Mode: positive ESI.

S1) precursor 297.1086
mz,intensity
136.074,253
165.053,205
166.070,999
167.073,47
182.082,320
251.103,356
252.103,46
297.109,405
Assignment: Mass differences fit CH2O2 to 251.103. Candidate ion formulas, none certain: C13H17N2O6+ (score 0.79, explains 73%). The first would be C13H16N2O6 as [M+H]+. If C13H17N2O6+: assigned ions: 251.103 C12H15N2O4+, 166.070 C5H12NO5+, 165.053 C9H9O3+, 136.074 C8H10NO+. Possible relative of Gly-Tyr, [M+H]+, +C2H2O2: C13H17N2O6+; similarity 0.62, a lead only. Retention time: 0.6 min.

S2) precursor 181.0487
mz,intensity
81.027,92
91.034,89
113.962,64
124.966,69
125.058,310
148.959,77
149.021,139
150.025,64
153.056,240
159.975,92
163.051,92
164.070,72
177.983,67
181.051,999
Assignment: Best ion formula, uncertain: C9H9O4+. Retention time: 0.6 min.

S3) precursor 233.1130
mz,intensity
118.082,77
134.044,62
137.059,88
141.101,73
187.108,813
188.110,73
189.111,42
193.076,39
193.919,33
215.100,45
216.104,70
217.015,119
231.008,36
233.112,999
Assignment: C9H17N2O5+; most likely C9H16N2O5 as [M+H]+. No structure assigned. Class: Carboxylic acids and derivatives. Retention time: 0.4 min.
Peak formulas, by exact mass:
- 134.044 C4H8NO4+ (C5H9NO lost)
- 137.059 C8H9O2+ (CH8N2O3 lost)
- 141.101 C7H13N2O+ (C2H4O4 lost)
- 187.108 C8H15N2O3+ (CH2O2 lost)
- 215.100 C9H15N2O4+ (H2O lost)
- 233.112 precursor

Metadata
Species: Homo sapiens
Mass spectrometer: maXis
Study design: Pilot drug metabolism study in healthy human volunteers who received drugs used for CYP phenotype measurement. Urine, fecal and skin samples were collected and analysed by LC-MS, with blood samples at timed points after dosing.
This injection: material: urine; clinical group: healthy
Project: DrugMetabolism
